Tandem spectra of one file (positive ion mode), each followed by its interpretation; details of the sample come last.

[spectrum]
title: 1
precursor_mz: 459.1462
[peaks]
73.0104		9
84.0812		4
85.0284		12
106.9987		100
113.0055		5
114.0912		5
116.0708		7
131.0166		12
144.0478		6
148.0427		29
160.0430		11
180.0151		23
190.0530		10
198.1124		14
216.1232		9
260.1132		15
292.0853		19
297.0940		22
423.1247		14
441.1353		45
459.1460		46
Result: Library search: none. Ranked ion formulas (unconfirmed): C16H31N2O9S2+, score 0.12. Precursor loses H2O to 441.1353, 2 H2O to 423.1247, C6H10O5 to 297.0940. By mass alone: 116.0708 C5H10NO2+, 85.0284 C4H5O2+. Observed at 1.0 min.

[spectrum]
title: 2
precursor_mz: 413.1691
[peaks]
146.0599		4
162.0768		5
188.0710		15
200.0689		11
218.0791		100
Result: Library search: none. Ranked ion formulas (unconfirmed): C22H25N2O6+, score 0.16. Observed at 1.5 min.

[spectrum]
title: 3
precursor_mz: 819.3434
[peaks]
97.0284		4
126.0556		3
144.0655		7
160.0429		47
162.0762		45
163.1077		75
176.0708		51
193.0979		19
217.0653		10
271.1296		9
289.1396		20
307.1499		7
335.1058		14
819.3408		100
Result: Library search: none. No formula scored well. By mass alone: 163.1077 C6H15N2O3+, 144.0655 C6H10NO3+. Observed at 2.5 min.

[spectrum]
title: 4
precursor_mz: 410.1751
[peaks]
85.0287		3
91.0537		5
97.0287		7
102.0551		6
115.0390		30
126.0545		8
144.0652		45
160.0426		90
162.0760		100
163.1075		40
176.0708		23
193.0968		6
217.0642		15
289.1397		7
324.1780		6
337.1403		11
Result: Likely magnesium adduct ion: MgC17H31O8Na+. Estimated probability 0.53. Observed at 3.3 min.

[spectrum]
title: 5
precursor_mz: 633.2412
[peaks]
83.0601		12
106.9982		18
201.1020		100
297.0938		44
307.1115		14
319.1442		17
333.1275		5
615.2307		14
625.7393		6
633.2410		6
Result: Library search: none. Ranked ion formulas (unconfirmed): C38H37N2O5S+, score 0.25. Precursor loses H2O to 615.2307. By mass alone: 83.0601 C4H7N2+. Observed at 5.8 min.

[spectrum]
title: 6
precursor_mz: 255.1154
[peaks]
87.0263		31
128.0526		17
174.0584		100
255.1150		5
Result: Tentative composition C12H19N2O2S+. Estimated probability 0.54. Observed at 6.1 min.
Annotated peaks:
  m/z 87.0263 C4H7S+
  m/z 128.0526 C6H10NS+
  m/z 174.0584 C7H12NO2S+ (C5H7N lost)
  m/z 255.1150 C12H19N2O2S+ (precursor)

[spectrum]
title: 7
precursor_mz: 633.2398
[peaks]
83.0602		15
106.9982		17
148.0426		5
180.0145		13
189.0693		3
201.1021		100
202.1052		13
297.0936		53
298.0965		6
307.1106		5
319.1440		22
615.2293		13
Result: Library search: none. No formula scored well. Precursor loses H2O to 615.2293. By mass alone: 83.0602 C4H7N2+. Observed at 6.6 min.

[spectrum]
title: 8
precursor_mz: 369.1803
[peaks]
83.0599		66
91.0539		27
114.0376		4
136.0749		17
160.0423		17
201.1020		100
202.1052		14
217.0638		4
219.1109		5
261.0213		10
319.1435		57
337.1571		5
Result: Likely formula C21H24N2O4 ([M+H]+, ion C21H25N2O4+). Estimated probability 0.87. Observed at 6.9 min.
Annotated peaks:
  m/z 83.0599 C4H7N2+
  m/z 91.0539 C7H7+
  m/z 136.0749 C8H10NO+
  m/z 201.1020 C12H13N2O+
  m/z 319.1435 C20H19N2O2+ (CH6O2 lost)
  m/z 337.1571 C20H21N2O3+ (CH4O lost)

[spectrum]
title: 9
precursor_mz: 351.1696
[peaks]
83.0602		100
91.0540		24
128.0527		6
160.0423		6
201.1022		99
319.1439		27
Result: Tentative composition C21H23N2O3+. Another ion of the same compound would help confirm this. Estimated probability 0.85. Observed at 7.0 min.
Annotated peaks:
  m/z 83.0602 C4H7N2+
  m/z 91.0540 C7H7+
  m/z 201.1022 C12H13N2O+
  m/z 319.1439 C20H19N2O2+ (CH4O lost)

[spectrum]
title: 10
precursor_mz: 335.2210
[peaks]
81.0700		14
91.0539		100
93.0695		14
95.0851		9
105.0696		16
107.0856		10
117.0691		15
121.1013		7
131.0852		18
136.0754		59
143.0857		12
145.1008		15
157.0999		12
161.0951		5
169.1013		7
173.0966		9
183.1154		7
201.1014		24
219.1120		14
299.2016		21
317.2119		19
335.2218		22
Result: Likely formula C20H30O4 ([M+H]+, ion C20H31O4+). Estimated probability 0.74. Observed at 8.0 min.
Annotated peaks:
  m/z 81.0700 C6H9+
  m/z 91.0539 C7H7+
  m/z 93.0695 C7H9+
  m/z 95.0851 C7H11+
  m/z 105.0696 C8H9+
  m/z 107.0856 C8H11+
  m/z 117.0691 C9H9+
  m/z 121.1013 C9H13+
  m/z 131.0852 C10H11+
  m/z 143.0857 C11H11+
  m/z 145.1008 C11H13+
  m/z 169.1013 C13H13+
  m/z 173.0966 C12H13O+
  m/z 299.2016 C20H27O2+ (2 H2O lost)
  m/z 317.2119 C20H29O3+ (H2O lost)
  m/z 335.2218 C20H31O4+ (precursor)

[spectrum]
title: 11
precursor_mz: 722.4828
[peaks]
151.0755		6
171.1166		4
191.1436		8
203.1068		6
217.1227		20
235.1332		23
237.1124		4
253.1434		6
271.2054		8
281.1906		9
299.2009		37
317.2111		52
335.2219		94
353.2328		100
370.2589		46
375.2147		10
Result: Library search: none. Ranked ion formulas (unconfirmed): C40H68NO10+, score 0.24. Observed at 8.1 min.

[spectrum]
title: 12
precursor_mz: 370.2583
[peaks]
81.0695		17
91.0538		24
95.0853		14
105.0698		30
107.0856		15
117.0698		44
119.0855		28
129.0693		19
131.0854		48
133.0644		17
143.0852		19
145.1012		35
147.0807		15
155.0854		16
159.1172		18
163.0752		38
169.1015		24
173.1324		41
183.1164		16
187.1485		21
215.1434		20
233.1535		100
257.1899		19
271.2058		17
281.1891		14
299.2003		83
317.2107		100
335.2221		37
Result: [M+NH4]+ of C20H32O5; probably Prostaglandin E2, CCCCCC(O)C=CC1C(O)CC(=O)C1CC=CCCCC(=O)O or a near isomer. Likely class: Fatty Acyls. Estimated probability 0.87. Observed at 8.3 min.
Annotated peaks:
  m/z 81.0695 C6H9+
  m/z 91.0538 C7H7+
  m/z 95.0853 C7H11+
  m/z 105.0698 C8H9+
  m/z 107.0856 C8H11+
  m/z 117.0698 C9H9+
  m/z 119.0855 C9H11+
  m/z 129.0693 C10H9+
  m/z 131.0854 C10H11+
  m/z 133.0644 C9H9O+
  m/z 143.0852 C11H11+
  m/z 145.1012 C11H13+
  m/z 147.0807 C10H11O+
  m/z 155.0854 C12H11+
  m/z 159.1172 C12H15+
  m/z 163.0752 C10H11O2+
  m/z 169.1015 C13H13+
  m/z 173.1324 C13H17+
  m/z 183.1164 C14H15+
  m/z 187.1485 C14H19+
  m/z 257.1899 C18H25O+
  m/z 271.2058 C19H27O+ (CH9NO4 lost)
  m/z 281.1891 C20H25O+ (H11NO4 lost)
  m/z 299.2003 C20H27O2+ (H9NO3 lost)
  m/z 317.2107 C20H29O3+ (2 H2O + NH3 lost)
  m/z 335.2221 C20H31O4+ (H2O + NH3 lost)
Ranked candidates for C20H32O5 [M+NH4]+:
  Prostaglandin E2, CCCCCC(O)C=CC1C(O)CC(=O)C1CC=CCCCC(=O)O, p=0.33
  PGI2, CCCCCC(O)C=CC1C(O)CC2OC(=CCCCC(=O)O)CC21, p=0.06
  CCCCCC=CCC(O)C=CC1C(=O)CC(O)C1CCCC(=O)O, p=0.06
  CCCCC(O)CC=CC1C(O)CC(=O)C1CC=CCCCC(=O)O, p=0.04
  CCCCCC(O)C=CC1C(O)CC2OCC(=CCCCC(=O)O)C21, p=0.03
  other, p=0.48

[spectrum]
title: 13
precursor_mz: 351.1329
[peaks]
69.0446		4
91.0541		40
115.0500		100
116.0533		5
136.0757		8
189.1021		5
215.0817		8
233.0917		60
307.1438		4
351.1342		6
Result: Tentative composition C20H19N2O4+. Estimated probability 0.74. Observed at 8.6 min.
Annotated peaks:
  m/z 69.0446 C3H5N2+
  m/z 91.0541 C7H7+
  m/z 115.0500 C4H7N2O2+
  m/z 136.0757 C8H10NO+
  m/z 189.1021 C11H13N2O+
  m/z 215.0817 C12H11N2O2+
  m/z 233.0917 C12H13N2O3+
  m/z 351.1342 C20H19N2O4+ (precursor)

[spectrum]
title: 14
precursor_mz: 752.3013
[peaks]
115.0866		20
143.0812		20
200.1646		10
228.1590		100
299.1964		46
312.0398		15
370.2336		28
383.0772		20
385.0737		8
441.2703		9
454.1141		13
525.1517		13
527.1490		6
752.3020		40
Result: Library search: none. No formula scored well. By mass alone: 143.0812 C6H11N2O2+, 115.0866 C5H11N2O+. Observed at 8.9 min.

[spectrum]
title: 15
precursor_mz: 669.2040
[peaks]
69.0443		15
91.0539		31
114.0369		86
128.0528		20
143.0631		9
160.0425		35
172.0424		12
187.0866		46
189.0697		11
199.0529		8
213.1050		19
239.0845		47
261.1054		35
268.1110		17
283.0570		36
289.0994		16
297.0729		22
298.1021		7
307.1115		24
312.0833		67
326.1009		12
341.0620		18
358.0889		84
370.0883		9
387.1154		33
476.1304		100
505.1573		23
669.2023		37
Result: Tentative composition C32H37N4O8S2+. Estimated probability 0.59. Observed at 9.1 min.
Annotated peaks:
  m/z 69.0443 C3H5N2+
  m/z 91.0539 C7H7+
  m/z 114.0369 C5H8NS+
  m/z 128.0528 C6H10NS+
  m/z 143.0631 C6H11N2S+
  m/z 160.0425 C6H10NO2S+
  m/z 172.0424 C7H10NO2S+
  m/z 187.0866 C11H11N2O+
  m/z 199.0529 C8H11N2O2S+
  m/z 213.1050 C10H17N2OS+
  m/z 669.2023 C32H37N4O8S2+ (precursor)
Ranked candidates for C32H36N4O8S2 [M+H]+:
  CC1(C)SC2C(NC(=O)Cc3ccccc3)C(=O)N2C1C(=O)N1C(C(NC(=O)Cc2ccccc2)C(=O)O)SC(C)(C)C1C(=O)O, p=0.19
  other, p=0.81

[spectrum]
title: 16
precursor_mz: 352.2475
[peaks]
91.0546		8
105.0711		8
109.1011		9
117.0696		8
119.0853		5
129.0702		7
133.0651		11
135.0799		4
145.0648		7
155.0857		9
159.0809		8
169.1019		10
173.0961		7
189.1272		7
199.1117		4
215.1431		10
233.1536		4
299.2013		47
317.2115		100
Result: Tentatively Prostaglandin J2, CCCCCC(O)C=CC1C(=O)C=CC1CC=CCCCC(=O)O (C20H30O4, [M+NH4]+). Estimated probability 0.67. Observed at 9.3 min.
Annotated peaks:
  m/z 91.0546 C7H7+
  m/z 109.1011 C8H13+
  m/z 117.0696 C9H9+
  m/z 119.0853 C9H11+
  m/z 129.0702 C10H9+
  m/z 133.0651 C9H9O+
  m/z 145.0648 C10H9O+
  m/z 155.0857 C12H11+
  m/z 159.0809 C11H11O+
  m/z 169.1019 C13H13+
  m/z 173.0961 C12H13O+
  m/z 189.1272 C13H17O+
  m/z 299.2013 C20H27O2+ (2 H2O + NH3 lost)
  m/z 317.2115 C20H29O3+ (H2O + NH3 lost)
Ranked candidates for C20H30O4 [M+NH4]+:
  Prostaglandin J2, CCCCCC(O)C=CC1C(=O)C=CC1CC=CCCCC(=O)O, p=0.67
  other, p=0.33

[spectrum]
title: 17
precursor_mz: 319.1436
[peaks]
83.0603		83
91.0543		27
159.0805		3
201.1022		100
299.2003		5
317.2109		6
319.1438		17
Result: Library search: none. Ranked ion formulas (unconfirmed): C20H19N2O2+, score 0.78. Top candidate: [M+H]+ of C20H18N2O2. Under C20H19N2O2+: peaks explained: 201.1022 C12H13N2O+, 91.0543 C7H7+, 83.0603 C4H7N2+. Observed at 9.6 min.

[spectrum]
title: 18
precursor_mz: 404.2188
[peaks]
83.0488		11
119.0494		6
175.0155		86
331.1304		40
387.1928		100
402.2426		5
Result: Reads as metal adduct ion. Estimated probability 0.57. Observed at 9.9 min.

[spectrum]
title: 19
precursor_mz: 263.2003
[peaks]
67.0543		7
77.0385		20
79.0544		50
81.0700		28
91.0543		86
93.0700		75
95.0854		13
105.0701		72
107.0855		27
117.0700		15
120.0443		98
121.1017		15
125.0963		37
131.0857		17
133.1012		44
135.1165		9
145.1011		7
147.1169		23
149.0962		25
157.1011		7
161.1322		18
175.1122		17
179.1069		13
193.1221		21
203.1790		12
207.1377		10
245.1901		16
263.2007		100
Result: Composition C17H27O2+; not identified further. Estimated probability 1.00. Observed at 10.7 min.
Annotated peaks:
  m/z 67.0543 C5H7+
  m/z 77.0385 C6H5+
  m/z 79.0544 C6H7+
  m/z 81.0700 C6H9+
  m/z 91.0543 C7H7+
  m/z 93.0700 C7H9+
  m/z 95.0854 C7H11+
  m/z 105.0701 C8H9+
  m/z 107.0855 C8H11+
  m/z 117.0700 C9H9+
  m/z 121.1017 C9H13+
  m/z 125.0963 C8H13O+
  m/z 131.0857 C10H11+
  m/z 133.1012 C10H13+
  m/z 135.1165 C10H15+
  m/z 145.1011 C11H13+
  m/z 147.1169 C11H15+
  m/z 149.0962 C10H13O+
  m/z 161.1322 C12H17+
  m/z 175.1122 C12H15O+ (C5H12O lost)
  m/z 179.1069 C11H15O2+ (C6H12 lost)
  m/z 193.1221 C12H17O2+ (C5H10 lost)
  m/z 203.1790 C15H23+ (C2H4O2 lost)
  m/z 207.1377 C13H19O2+ (C4H8 lost)
  m/z 245.1901 C17H25O+ (H2O lost)
  m/z 263.2007 C17H27O2+ (precursor)

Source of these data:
Organism or sample type: Mus musculus
Instrument: impact II
Preparation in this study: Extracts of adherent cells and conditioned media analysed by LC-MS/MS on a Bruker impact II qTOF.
Strain: RAW264.7
Treatment: exposed to B. thailandensis
Time: 24 h post exposure
Dose: MOI 200
Material: conditioned medium
Dataset: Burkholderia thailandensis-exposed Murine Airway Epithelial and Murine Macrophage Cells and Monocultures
